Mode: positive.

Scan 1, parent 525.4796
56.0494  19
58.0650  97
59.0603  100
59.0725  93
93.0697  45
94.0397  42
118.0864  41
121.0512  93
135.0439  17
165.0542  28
By mass alone: 118.0864 C5H12NO2+, 94.0397 C4H4N3+, 93.0697 C7H9+, 59.0603 C2H7N2+, 58.0650 C3H8N+, 56.0494 C3H6N+. Observed at 208 s.

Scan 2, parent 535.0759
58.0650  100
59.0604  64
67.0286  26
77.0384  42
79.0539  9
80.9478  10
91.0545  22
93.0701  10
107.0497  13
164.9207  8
By mass alone: 107.0497 C7H7O+, 93.0701 C7H9+, 91.0545 C7H7+, 79.0539 C6H7+, 77.0384 C6H5+, 59.0604 C2H7N2+, 58.0650 C3H8N+. Observed at 210 s.

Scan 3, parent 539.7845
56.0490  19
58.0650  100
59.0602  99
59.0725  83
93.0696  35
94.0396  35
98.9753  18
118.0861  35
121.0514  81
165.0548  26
By mass alone: 118.0861 C5H12NO2+, 94.0396 C4H4N3+, 93.0696 C7H9+, 59.0602 C2H7N2+, 58.0650 C3H8N+. Observed at 210 s.

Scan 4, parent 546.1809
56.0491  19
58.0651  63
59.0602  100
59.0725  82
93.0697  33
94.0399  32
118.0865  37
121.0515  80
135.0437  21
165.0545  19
By mass alone: 118.0865 C5H12NO2+, 94.0399 C4H4N3+, 93.0697 C7H9+, 59.0602 C2H7N2+, 58.0651 C3H8N+, 56.0491 C3H6N+. Observed at 211 s.

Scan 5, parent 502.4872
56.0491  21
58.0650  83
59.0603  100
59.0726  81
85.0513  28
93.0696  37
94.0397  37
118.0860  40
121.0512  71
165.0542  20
By mass alone: 118.0860 C5H12NO2+, 94.0397 C4H4N3+, 93.0696 C7H9+, 59.0603 C2H7N2+, 58.0650 C3H8N+, 56.0491 C3H6N+. Observed at 212 s.

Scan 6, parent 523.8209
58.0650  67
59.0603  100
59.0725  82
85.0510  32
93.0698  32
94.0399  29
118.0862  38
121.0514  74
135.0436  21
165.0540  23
By mass alone: 118.0862 C5H12NO2+, 94.0399 C4H4N3+, 93.0698 C7H9+, 59.0603 C2H7N2+, 58.0650 C3H8N+. Observed at 213 s.

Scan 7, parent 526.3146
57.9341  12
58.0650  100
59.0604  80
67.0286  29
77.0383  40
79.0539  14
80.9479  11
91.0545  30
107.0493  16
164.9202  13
By mass alone: 107.0493 C7H7O+, 91.0545 C7H7+, 79.0539 C6H7+, 77.0383 C6H5+, 59.0604 C2H7N2+, 58.0650 C3H8N+. Observed at 213 s.

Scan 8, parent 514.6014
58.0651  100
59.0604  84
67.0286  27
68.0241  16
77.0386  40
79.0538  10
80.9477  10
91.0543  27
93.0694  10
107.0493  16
By mass alone: 107.0493 C7H7O+, 91.0543 C7H7+, 77.0386 C6H5+, 68.0241 C2H2N3+, 59.0604 C2H7N2+, 58.0651 C3H8N+. Observed at 218 s.

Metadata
Organism listed for the study: Water
Sample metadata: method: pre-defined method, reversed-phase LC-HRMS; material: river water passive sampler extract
Tags: Network
Repository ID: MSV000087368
